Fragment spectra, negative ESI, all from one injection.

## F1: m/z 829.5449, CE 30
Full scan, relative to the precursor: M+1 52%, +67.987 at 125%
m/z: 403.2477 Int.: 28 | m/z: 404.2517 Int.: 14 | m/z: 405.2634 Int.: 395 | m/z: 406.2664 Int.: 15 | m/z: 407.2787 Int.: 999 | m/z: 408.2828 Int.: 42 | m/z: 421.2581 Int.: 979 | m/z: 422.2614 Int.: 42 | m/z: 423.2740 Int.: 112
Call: Best ion formula, uncertain: C48H77O11-. Class: Steroids and steroid derivatives. This scan alone may not settle the call. (p = 0.71). RT = 4.4 min

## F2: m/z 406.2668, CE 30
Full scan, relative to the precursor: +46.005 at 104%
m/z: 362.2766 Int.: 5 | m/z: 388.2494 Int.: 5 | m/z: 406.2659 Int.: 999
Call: Neutral losses: CO2 to 362.2766. Best ion formula, uncertain: C24H37O5-. What was isolated is the M+1 isotope of that ion. RT = 4.5 min

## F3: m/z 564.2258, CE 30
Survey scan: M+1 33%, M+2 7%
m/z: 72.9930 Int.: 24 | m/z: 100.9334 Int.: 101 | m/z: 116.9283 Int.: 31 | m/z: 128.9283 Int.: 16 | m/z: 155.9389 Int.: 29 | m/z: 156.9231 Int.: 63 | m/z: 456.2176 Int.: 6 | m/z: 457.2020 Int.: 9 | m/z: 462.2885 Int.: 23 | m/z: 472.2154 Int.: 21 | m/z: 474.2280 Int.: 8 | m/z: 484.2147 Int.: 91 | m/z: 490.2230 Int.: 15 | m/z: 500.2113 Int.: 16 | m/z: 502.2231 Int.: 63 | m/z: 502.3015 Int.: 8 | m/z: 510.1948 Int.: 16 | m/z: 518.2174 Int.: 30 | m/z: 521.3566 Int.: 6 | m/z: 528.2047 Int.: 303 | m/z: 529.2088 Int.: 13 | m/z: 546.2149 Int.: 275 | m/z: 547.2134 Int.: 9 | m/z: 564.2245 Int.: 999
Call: Neutral losses: H2O to 546.2149, 2 H2O to 528.2047. RT = 4.5 min

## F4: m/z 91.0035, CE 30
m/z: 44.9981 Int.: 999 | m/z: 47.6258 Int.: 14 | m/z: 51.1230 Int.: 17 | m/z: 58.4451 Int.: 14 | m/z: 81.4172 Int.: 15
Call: Neutral losses: CH2O2 to 44.9981. Ion formula C2H3O4-; adduct and structure open. This scan alone may not settle the call. (p = 0.92) The spectrum may be mixed. RT = 4.6 min

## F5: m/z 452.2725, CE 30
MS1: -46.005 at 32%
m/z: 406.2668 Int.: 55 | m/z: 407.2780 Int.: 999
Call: Ion formula C25H39O7-; adduct and structure open. What was isolated is the M+1 isotope of that ion. RT = 4.6 min

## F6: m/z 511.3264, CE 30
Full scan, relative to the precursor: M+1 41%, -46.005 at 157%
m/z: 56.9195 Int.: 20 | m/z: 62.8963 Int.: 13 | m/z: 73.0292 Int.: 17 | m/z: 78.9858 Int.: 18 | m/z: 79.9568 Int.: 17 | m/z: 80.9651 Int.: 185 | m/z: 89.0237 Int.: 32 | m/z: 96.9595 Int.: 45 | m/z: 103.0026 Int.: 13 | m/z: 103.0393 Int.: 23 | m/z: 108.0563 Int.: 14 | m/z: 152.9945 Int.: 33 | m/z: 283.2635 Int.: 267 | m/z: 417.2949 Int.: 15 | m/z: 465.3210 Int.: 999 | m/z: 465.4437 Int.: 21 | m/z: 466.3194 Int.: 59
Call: Neutral losses: CH2O2 to 465.3210. Assigned ions: 465.3210 C27H45O6-, 283.2635 C18H35O2-. Best ion formula, uncertain: C28H47O8-. Class: Steroids and steroid derivatives. (p = 0.89). RT = 4.6 min

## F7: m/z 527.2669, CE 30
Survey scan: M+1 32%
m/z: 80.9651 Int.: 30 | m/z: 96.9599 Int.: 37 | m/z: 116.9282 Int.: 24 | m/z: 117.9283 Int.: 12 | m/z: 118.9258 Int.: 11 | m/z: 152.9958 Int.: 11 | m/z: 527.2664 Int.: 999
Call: Best ion formula, uncertain: C27H43O8S-. This ion alone may not settle the call. (p = 0.86). RT = 4.6 min

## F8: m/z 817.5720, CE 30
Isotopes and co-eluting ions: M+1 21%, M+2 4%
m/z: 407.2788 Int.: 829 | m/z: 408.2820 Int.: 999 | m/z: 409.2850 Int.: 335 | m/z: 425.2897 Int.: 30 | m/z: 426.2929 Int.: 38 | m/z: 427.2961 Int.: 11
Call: Ion formula C48H79O10-; adduct and structure open. What was isolated is the M+2 isotope of that ion. (p = 0.96). RT = 4.6 min

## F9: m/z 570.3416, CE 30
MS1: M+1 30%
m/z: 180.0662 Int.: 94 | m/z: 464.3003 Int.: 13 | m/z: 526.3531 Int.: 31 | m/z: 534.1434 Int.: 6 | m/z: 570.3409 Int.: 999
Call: Main product ions: 526.3531 C32H48NO5-, 464.3003 C26H42NO6-, 180.0662 C9H10NO3-. [M-H]- of C33H49NO7; probably Tyr-CA, CC(CCC(=O)NC(Cc1ccc(O)cc1)C(=O)O)C1CCC2C3C(O)CC4CC(O)CCC4(C)C3CC(O)C12C or a near isomer. Class: Steroids and steroid derivatives. (p = 0.88). RT = 4.6 min.
Possible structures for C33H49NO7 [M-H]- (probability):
  Tyr-CA, CC(CCC(=O)NC(Cc1ccc(O)cc1)C(=O)O)C1CCC2C3C(O)CC4CC(O)CCC4(C)C3CC(O)C12C (10%)
  Tyr-aMCA, CC(CCC(=O)NC(Cc1ccc(O)cc1)C(=O)O)C1CCC2C3C(O)C(O)C4CC(O)CCC4(C)C3CCC12C (in silico) (5%)
  CC(CCC(=O)NC(Cc1ccc(O)cc1)C(=O)O)C1C(O)CC2C3C(O)CC4CC(O)CCC4(C)C3CCC21C (in silico) (3%)
  other (82%)

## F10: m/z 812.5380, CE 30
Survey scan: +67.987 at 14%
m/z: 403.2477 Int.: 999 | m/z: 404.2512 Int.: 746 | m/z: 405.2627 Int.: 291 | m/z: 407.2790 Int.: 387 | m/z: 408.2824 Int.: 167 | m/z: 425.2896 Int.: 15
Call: Ion formula C48H75O10-; adduct and structure open. What was isolated is the M+1 isotope of that ion. (p = 0.96). RT = 4.6 min

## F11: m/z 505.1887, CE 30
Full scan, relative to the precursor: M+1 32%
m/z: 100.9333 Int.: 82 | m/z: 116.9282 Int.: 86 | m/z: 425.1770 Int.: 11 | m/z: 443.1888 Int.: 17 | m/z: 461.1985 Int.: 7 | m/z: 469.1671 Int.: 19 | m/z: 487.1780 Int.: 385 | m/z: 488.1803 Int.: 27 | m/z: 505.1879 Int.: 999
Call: Neutral losses: H2O to 487.1780. Ranked ion formulas (unconfirmed): C29H30ClN2O4- (59% of fragment height). RT = 4.7 min

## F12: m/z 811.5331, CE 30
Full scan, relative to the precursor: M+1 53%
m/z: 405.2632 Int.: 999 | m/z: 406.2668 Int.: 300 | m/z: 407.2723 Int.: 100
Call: Best ion formula, uncertain: C48H75O10-. Class: Steroids and steroid derivatives. (p = 0.89). RT = 4.7 min

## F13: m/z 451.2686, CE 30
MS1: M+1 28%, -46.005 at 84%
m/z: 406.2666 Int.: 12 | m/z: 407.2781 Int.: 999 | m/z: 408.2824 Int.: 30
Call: Neutral losses: CO2 to 407.2781. Best ion formula, uncertain: C25H39O7-. RT = 4.7 min

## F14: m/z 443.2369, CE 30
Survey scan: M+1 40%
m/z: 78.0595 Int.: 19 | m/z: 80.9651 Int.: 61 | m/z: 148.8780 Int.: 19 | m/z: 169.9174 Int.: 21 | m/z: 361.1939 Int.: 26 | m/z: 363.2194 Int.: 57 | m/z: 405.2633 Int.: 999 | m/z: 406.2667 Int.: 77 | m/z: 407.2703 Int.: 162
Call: Best ion formula, uncertain: C24H38ClO5-. What was isolated is the M+2 isotope of that ion. (p = 0.68). RT = 4.7 min

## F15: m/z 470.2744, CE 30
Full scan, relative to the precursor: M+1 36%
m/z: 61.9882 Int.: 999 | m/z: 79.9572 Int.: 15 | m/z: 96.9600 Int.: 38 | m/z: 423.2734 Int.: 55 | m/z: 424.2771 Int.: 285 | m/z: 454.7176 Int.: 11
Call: Best ion formula, uncertain: C24H40NO8-. This scan alone may not settle the call. (p = 0.79). RT = 4.7 min

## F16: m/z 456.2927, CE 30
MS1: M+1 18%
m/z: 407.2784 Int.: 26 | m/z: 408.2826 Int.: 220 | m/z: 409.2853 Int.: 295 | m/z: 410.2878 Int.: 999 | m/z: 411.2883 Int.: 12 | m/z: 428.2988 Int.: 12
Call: Neutral losses: CH2O2 to 410.2878. Ranked ion formulas (unconfirmed): C28H42NO2S- (46% of fragment height). RT = 4.7 min

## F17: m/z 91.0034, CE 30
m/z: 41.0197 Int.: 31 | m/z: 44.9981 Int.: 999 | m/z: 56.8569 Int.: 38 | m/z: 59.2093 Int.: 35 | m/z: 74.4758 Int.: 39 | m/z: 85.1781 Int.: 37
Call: Neutral losses: CH2O2 to 44.9981. Ion formula C2H3O4-; adduct and structure open. This scan alone may not settle the call. (p = 0.91) The spectrum may be mixed. RT = 4.7 min

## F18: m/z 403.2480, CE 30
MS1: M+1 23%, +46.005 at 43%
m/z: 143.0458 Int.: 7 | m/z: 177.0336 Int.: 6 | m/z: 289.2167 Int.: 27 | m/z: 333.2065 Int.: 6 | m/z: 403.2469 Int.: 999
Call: Fragments: 333.2065 C20H29O4-, 289.2167 C19H29O2-. Ion C24H35O5-, likely [M-H]- of C24H36O5; structure open. (p = 0.83). RT = 4.7 min.
Possible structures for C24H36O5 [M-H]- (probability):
  12alpha-hydroxy-3,7-diketocholanic acid, CC(CCC(=O)O)C1CCC2C3C(=O)CC4CC(=O)CCC4(C)C3CC(O)C12C (43%)
  CC(CCC(=O)O)C1CCC2C3C(=O)C(O)C4CC(=O)CCC4(C)C3CCC12C (4%)
  other (53%)

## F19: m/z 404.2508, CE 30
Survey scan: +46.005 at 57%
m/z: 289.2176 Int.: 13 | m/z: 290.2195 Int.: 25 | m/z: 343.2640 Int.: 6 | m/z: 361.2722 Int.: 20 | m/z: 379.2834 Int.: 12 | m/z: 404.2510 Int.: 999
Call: Best ion formula, uncertain: C24H35O5-. What was isolated is the M+1 isotope of that ion. RT = 4.7 min

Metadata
Sample origin: Mus musculus
Acquired on: Thermo Orbitrap Exploris 120
This injection: treatment: sodium fluoride (gavage); dose: 12 mg/kg; strain: C57BL/6J; extract: 80% methanol-water; material: ileal contents; time: 8 weeks
Project: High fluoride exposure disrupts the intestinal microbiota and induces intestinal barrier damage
